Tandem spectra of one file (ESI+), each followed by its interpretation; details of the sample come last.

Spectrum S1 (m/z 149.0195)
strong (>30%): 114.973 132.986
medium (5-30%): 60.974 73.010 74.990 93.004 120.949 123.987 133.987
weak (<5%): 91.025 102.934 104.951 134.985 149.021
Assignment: Reads as inorganic or metal-containing ion. (p = 0.80). RT 35 s.

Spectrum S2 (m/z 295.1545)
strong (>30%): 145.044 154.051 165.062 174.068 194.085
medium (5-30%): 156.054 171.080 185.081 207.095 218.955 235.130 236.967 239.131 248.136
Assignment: Losses from the precursor: C2H4O2 to 235.130. RT 122 s.

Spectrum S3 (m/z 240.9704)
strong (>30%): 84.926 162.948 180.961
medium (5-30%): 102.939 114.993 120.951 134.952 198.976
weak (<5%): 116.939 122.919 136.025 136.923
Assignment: Reads as inorganic or metal-containing ion. (p = 0.80). RT 157 s.

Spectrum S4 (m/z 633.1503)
strong (>30%): 633.147 [C27H30NaO16+ precursor]
weak (<5%): 258.286 391.111 [C12H23O14+] 493.136 [C23H25O12+]
Assignment: Ion formula probably C27H30NaO16+. (p = 0.51). RT 158 s.
Ranked candidates for C27H30O16 [M+Na]+: RUTIN, CC1OC(OCC2OC(Oc3c(-c4ccc(O)c(O)c4)oc4cc(O)cc(O)c4c3=O)C(O)C(O)C2O)C(O)C(O)C1O, p=0.30 | something else, p=0.70

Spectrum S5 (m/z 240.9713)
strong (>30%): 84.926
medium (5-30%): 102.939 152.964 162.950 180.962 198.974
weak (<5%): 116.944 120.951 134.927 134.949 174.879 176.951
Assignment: Reads as inorganic or metal-containing ion. (p = 0.80). RT 160 s.

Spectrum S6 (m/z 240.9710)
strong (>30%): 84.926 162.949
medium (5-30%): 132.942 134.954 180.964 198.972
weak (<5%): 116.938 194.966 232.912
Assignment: Reads as inorganic or metal-containing ion. (p = 0.80). RT 162 s.

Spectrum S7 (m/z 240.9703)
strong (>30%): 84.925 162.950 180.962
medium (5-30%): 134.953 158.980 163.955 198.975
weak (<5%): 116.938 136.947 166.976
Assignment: Reads as inorganic or metal-containing ion. (p = 0.80). RT 164 s.

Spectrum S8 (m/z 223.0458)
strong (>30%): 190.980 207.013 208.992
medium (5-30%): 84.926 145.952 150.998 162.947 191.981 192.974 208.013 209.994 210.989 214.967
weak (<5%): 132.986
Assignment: Reads as inorganic or metal-containing ion. This scan alone may not settle the call. (p = 0.71). RT 180 s.

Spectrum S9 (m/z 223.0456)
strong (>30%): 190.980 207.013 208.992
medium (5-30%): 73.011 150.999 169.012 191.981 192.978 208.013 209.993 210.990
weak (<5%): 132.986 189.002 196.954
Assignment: Reads as inorganic or metal-containing ion. This scan alone may not settle the call. (p = 0.73). RT 182 s.

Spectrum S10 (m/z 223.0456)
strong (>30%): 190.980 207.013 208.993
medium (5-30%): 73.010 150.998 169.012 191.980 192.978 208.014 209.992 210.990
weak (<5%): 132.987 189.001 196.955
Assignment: Reads as inorganic or metal-containing ion. This scan alone may not settle the call. (p = 0.75). RT 183 s.

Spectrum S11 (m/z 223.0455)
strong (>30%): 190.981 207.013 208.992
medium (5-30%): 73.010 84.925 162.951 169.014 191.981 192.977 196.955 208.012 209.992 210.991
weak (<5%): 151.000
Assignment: Reads as inorganic or metal-containing ion. This scan alone may not settle the call. (p = 0.78). RT 187 s.

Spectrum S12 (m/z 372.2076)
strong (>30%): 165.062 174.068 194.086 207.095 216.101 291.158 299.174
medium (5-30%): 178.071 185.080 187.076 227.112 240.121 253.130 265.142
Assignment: Formula candidates: C17H31N3O4P+, score 0.15. RT 213 s.

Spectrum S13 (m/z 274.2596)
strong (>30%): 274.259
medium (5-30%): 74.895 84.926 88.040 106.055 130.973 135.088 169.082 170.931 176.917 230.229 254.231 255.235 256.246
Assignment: Losses from the precursor: H2O to 256.246. RT 226 s.

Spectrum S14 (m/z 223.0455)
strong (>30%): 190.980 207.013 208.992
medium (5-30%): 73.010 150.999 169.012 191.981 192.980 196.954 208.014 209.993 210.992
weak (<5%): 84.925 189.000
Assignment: Reads as inorganic or metal-containing ion. This scan alone may not settle the call. (p = 0.73). RT 275 s.

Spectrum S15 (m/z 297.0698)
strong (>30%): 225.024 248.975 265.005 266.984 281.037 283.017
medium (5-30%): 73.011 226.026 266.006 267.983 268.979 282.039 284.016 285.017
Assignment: Reads as metal adduct ion. (p = 0.70). RT 275 s.

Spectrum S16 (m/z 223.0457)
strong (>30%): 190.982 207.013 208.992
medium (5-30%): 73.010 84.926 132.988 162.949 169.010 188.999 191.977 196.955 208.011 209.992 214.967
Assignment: Reads as inorganic or metal-containing ion. This scan alone may not settle the call. (p = 0.77). RT 276 s.

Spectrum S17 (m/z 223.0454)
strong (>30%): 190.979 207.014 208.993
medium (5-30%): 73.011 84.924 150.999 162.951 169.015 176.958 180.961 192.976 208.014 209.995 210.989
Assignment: Reads as inorganic or metal-containing ion. This scan alone may not settle the call. (p = 0.77). RT 278 s.

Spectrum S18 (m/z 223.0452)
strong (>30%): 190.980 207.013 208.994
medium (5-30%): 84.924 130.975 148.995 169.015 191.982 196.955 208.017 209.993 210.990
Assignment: Reads as inorganic or metal-containing ion. This scan alone may not settle the call. (p = 0.77). RT 280 s.

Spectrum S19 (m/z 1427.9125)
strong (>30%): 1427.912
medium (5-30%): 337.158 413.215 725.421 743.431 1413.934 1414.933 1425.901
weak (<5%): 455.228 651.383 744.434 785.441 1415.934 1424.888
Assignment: Ion formula probably C76H124N8NaO16+. This ion alone may not settle the call. RT 336 s.

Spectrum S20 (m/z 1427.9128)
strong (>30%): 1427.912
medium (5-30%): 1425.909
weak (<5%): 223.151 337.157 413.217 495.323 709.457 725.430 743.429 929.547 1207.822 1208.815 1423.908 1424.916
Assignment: Ion formula probably C76H124N8NaO16+. This ion alone may not settle the call. RT 339 s.

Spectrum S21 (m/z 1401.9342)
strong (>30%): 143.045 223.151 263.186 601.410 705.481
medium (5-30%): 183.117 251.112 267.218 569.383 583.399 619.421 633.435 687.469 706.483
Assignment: Ion C75H133O23+, likely [M+H]+ of C75H132O23; structure open. Much of the strong signal is not assigned to this ion. RT 368 s.

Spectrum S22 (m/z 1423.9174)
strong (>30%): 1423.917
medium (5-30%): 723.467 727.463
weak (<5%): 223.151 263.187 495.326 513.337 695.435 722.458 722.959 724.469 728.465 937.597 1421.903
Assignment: Ion formula probably C75H119N14O13+. This scan alone may not settle the call. RT 371 s.

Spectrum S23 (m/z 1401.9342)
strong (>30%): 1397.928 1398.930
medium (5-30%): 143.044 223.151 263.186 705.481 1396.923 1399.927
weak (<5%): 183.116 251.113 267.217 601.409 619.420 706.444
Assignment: The ion is C75H133O23+. This scan alone may not settle the call. Much of the strong signal is not assigned to this ion. RT 372 s.

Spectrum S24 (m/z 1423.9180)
strong (>30%): 1423.916 [C75H119N14O13+ precursor]
medium (5-30%): 223.152 [C6H19N6O3+]
weak (<5%): 183.118 [C14H15+] 263.183 373.230 405.259 455.300 587.396 619.418 620.424 669.453 734.440 734.936 1421.904
Assignment: Ion formula probably C75H119N14O13+. This scan alone may not settle the call. (p = 0.75). RT 383 s.

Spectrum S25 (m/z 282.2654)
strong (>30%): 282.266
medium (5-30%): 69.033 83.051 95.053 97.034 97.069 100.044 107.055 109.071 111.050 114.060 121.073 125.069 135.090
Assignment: Unassigned. RT 390 s.

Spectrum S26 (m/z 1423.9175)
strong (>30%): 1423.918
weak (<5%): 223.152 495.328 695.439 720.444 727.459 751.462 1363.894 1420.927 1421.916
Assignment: Ion formula probably C75H119N14O13+. This scan alone may not settle the call. RT 392 s.

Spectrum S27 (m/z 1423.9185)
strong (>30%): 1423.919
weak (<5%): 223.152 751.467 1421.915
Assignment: Ion formula probably C75H119N14O13+. This scan alone may not settle the call. RT 394 s.

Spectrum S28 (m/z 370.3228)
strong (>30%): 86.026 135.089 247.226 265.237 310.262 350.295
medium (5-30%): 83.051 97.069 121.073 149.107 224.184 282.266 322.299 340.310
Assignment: Losses from the precursor: CH2O to 340.310. Fragments with one fitting formula: 149.107 C9H13N2+. RT 417 s.

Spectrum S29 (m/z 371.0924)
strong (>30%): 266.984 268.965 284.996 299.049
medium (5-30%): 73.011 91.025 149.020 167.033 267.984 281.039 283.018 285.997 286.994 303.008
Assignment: Reads as iron adduct ion (FeC14H23N2O6+). This scan alone may not settle the call. (p = 0.72). RT 432 s.

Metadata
Species: Rivulariaceae (cyanobacteria)
Acquired on: maXis
Method: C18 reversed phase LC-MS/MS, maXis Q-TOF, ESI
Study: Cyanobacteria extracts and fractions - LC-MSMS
Tags: Rivulariaceae, Cyanobacteria
